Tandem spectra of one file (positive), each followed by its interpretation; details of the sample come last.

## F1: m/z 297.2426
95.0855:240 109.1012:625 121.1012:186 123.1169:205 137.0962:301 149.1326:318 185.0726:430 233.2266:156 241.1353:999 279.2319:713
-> Composition C18H33O3+; not identified further. tR 616 s.
Fragment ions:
m/z 279.2319 C18H31O2+ (loss of H2O)
m/z 233.2266 C17H29+ (loss of CH2O2 + H2O)
m/z 149.1326 C11H17+ (loss of C7H16O3)
m/z 137.0962 C9H13O+ (loss of C9H20O2)
m/z 123.1169 C9H15+ (loss of C9H18O3)
m/z 121.1012 C9H13+ (loss of C9H20O3)
m/z 109.1012 C8H13+ (loss of C10H20O3)
m/z 95.0855 C7H11+

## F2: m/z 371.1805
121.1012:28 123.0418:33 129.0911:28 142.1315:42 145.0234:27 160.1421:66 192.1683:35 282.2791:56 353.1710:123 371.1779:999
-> Precursor loses H2O to 353.1710. Small ions: 129.0911 C7H13O2+, 121.1012 C9H13+. No confident formula. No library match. tR 618 s.

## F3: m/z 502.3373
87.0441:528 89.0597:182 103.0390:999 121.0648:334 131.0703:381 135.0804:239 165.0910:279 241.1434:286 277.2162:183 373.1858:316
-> Tentatively CC(C)(C)CC(C)(C)c1ccc(OCCOCCOCCOCCOCCOCC(=O)O)cc1 (C26H44O8, [M+NH4]+). tR 623 s.
Chance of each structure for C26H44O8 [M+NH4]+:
CC(C)(C)CC(C)(C)c1ccc(OCCOCCOCCOCCOCCOCC(=O)O)cc1 (0.59)
CCCCCCCCc1ccc(OCCOCCOCCOCCOCCOCC(=O)O)cc1 (0.12)
CCCCCC(C)(C)c1ccc(OCCOCCOCCOCCOCCOCC(=O)O)cc1 (0.03)
not listed (0.26)
Fragment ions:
m/z 373.1858 C18H29O8+ (loss of C8H19N)
m/z 277.2162 C18H29O2+
m/z 241.1434 C13H21O4+
m/z 165.0910 C10H13O2+
m/z 135.0804 C9H11O+
m/z 131.0703 C6H11O3+
m/z 121.0648 C8H9O+
m/z 103.0390 C4H7O3+
m/z 89.0597 C4H9O2+
m/z 87.0441 C4H7O2+

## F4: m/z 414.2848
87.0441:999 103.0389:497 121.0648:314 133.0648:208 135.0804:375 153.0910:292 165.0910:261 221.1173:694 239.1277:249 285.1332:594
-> C22H40NO6+; most likely C22H36O6 as [M+NH4]+. No structure assigned. tR 624 s.
Chance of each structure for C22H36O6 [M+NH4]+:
CC(C)(C)CC(C)(C)c1ccc(OCCOCCOCCOCC(=O)O)cc1 (in silico) (0.11)
2-[2-[2-[2-(4-octylphenoxy)ethoxy]ethoxy]ethoxy]acetic acid, CCCCCCCCc1ccc(OCCOCCOCCOCC(=O)O)cc1 (0.08)
CCCCCC(C)(C)c1ccc(OCCOCCOCCOCC(=O)O)cc1 (0.05)
not listed (0.76)
Fragment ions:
m/z 285.1332 C14H21O6+ (loss of C8H19N)
m/z 239.1277 C13H19O4+ (loss of C9H21NO2)
m/z 221.1173 C13H17O3+ (loss of C9H23NO3)
m/z 165.0910 C10H13O2+
m/z 153.0910 C9H13O2+
m/z 135.0804 C9H11O+
m/z 133.0648 C9H9O+
m/z 121.0648 C8H9O+
m/z 103.0389 C4H7O3+
m/z 87.0441 C4H7O2+

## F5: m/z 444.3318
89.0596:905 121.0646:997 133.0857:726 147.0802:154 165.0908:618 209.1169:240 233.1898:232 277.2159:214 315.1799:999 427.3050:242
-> Likely CC(C)(C)CC(C)(C)c1ccc(OCCOCCOCCOCCOCCO)cc1 (C24H42O6, [M+NH4]+). Likely class: Benzene and substituted derivatives. tR 625 s.
Chance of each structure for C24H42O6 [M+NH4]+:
CC(C)(C)CC(C)(C)c1ccc(OCCOCCOCCOCCOCCO)cc1 (0.77)
not listed (0.23)
Fragment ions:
m/z 427.3050 C24H43O6+ (loss of NH3)
m/z 315.1799 C16H27O6+ (piece *c1ccc(OCCOCCOCCOCCOCCO)cc1)
m/z 233.1898 C16H25O+ (piece *CCOc1ccc(C(C)(C)CC(C)(C)C)cc1)
m/z 209.1169 C12H17O3+
m/z 165.0908 C10H13O2+
m/z 147.0802 C10H11O+
m/z 121.0646 C8H9O+

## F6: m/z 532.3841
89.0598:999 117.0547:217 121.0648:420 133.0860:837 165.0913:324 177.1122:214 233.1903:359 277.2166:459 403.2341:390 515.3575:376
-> Likely CC(C)(C)CC(C)(C)c1ccc(OCCOCCOCCOCCOCCOCCOCCO)cc1 (C28H50O8, [M+NH4]+). Likely class: Benzene and substituted derivatives. tR 625 s.
Chance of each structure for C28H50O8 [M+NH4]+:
CC(C)(C)CC(C)(C)c1ccc(OCCOCCOCCOCCOCCOCCOCCO)cc1 (0.74)
not listed (0.26)
Fragment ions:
m/z 515.3575 C28H51O8+ (loss of NH3)
m/z 403.2341 C20H35O8+ (piece *c1ccc(OCCOCCOCCOCCOCCOCCOCCO)cc1)
m/z 277.2166 C18H29O2+ (piece *CCOCCOc1ccc(C(C)(C)CC(C)(C)C)cc1)
m/z 233.1903 C16H25O+ (piece *CCOc1ccc(C(C)(C)CC(C)(C)C)cc1)
m/z 165.0913 C10H13O2+
m/z 121.0648 C8H9O+
m/z 117.0547 C5H9O3+

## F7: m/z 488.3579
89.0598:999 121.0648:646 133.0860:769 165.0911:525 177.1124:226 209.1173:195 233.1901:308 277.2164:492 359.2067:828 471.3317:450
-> Likely CC(C)(C)CC(C)(C)c1ccc(OCCOCCOCCOCCOCCOCCO)cc1 (C26H46O7, [M+NH4]+). Likely class: Benzene and substituted derivatives. tR 626 s.
Chance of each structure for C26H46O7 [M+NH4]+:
CC(C)(C)CC(C)(C)c1ccc(OCCOCCOCCOCCOCCOCCO)cc1 (0.78)
not listed (0.22)
Fragment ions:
m/z 471.3317 C26H47O7+ (loss of NH3)
m/z 359.2067 C18H31O7+ (piece *c1ccc(OCCOCCOCCOCCOCCOCCO)cc1)
m/z 233.1901 C16H25O+ (piece *CCOc1ccc(C(C)(C)CC(C)(C)C)cc1)
m/z 209.1173 C12H17O3+
m/z 165.0911 C10H13O2+
m/z 121.0648 C8H9O+

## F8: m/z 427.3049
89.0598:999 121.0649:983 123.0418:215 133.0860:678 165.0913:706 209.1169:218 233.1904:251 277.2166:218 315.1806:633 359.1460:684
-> [M+H]+ of C24H42O6; a weak lead is CC(C)(C)CC(C)(C)c1ccc(OCCOCCOCCOCCOCCO)cc1 or something close to it. tR 627 s.
Chance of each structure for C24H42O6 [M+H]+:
CC(C)(C)CC(C)(C)c1ccc(OCCOCCOCCOCCOCCO)cc1 (0.27)
CCCCCCCCc1ccc(OCCOCCOCCOCCOCCO)cc1 (0.03)
not listed (0.70)
Fragment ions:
m/z 315.1806 C16H27O6+ (loss of C8H16)
m/z 277.2166 C18H29O2+ (loss of C6H14O4)
m/z 233.1904 C16H25O+ (loss of C8H18O5)
m/z 209.1169 C12H17O3+
m/z 165.0913 C10H13O2+
m/z 121.0649 C8H9O+

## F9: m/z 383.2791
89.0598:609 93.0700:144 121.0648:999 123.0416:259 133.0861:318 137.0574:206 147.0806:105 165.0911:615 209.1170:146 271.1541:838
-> [M+H]+ of C22H38O5; a weak lead is Triton X-45(n=4), CC(C)(C)CC(C)(C)c1ccc(OCCOCCOCCOCCO)cc1 or something close to it. tR 627 s.
Chance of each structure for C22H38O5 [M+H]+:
Triton X-45(n=4), CC(C)(C)CC(C)(C)c1ccc(OCCOCCOCCOCCO)cc1 (0.29)
not listed (0.71)
Fragment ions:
m/z 271.1541 C14H23O5+ (loss of C8H16)
m/z 209.1170 C12H17O3+ (loss of C10H22O2)
m/z 165.0911 C10H13O2+
m/z 147.0806 C10H11O+
m/z 121.0648 C8H9O+
m/z 93.0700 C7H9+

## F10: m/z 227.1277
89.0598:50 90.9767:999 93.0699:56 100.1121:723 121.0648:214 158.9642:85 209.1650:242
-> Best ion formula, uncertain: C12H19O4+. Some main peaks are unassigned, so the spectrum may be mixed. tR 628 s.

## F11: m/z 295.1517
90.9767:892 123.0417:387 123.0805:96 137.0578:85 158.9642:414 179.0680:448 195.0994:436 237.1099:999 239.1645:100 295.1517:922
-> Best ion formula, uncertain: C14H24NaO5+. tR 632 s.
Fragment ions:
m/z 295.1517 C14H24NaO5+ (precursor)
m/z 237.1099 C11H18NaO4+ (loss of C3H6O)
m/z 195.0994 C9H16NaO3+ (loss of C5H8O2)
m/z 179.0680 C8H12NaO3+ (loss of C6H12O2)
m/z 137.0578 C6H10NaO2+ (loss of C8H14O3)
m/z 123.0805 C8H11O+ (loss of C6H13NaO4)
m/z 123.0417 C5H8NaO2+ (loss of C9H16O3)

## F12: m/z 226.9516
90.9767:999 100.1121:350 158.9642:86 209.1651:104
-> Reads as salt cluster ion (C3H3O6Na4+). A better scan would help confirm this. tR 633 s.

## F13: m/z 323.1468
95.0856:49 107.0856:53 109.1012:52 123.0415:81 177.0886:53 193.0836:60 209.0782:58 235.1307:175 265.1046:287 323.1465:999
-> C15H24NaO6+; most likely C15H24O6 as [M+Na]+. No structure assigned. tR 633 s.
Fragment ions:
m/z 323.1465 C15H24NaO6+ (precursor)
m/z 265.1046 C12H18NaO5+ (loss of C3H6O)
m/z 235.1307 C12H20NaO3+ (loss of C3H4O3)
m/z 209.0782 C9H14NaO4+ (loss of C6H10O2)
m/z 193.0836 C9H14NaO3+ (loss of C6H10O3)
m/z 177.0886 C9H14NaO2+ (loss of C6H10O4)
m/z 123.0415 C5H8NaO2+
m/z 109.1012 C8H13+
m/z 107.0856 C8H11+
m/z 95.0856 C7H11+

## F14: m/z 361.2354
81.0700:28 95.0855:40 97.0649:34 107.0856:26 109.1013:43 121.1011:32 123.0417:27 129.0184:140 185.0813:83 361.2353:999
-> Best ion formula, uncertain: C20H34NaO4+. tR 633 s.
Fragment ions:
m/z 361.2353 C20H34NaO4+ (precursor)
m/z 185.0813 C9H13O4+ (loss of C11H21Na)
m/z 129.0184 C5H5O4+
m/z 123.0417 C5H8NaO2+
m/z 121.1011 C9H13+
m/z 109.1013 C8H13+
m/z 107.0856 C8H11+
m/z 97.0649 C6H9O+
m/z 95.0855 C7H11+
m/z 81.0700 C6H9+

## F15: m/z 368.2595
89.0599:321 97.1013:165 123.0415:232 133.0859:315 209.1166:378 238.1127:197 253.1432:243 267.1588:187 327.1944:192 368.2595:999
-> Small ions: 133.0859 C6H13O3+, 97.1013 C7H13+, 89.0599 C4H9O2+. Commonly read as 133.0859 (polyethylene glycol unit), 89.0599 (polyethylene glycol unit), though other structures fit. No confident formula. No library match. tR 634 s.

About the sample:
Source given for the study: environmental samples
Acquired on: Q Exactive
Extract: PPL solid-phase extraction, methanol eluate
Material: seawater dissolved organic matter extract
Setting: dark incubation experiment
Title: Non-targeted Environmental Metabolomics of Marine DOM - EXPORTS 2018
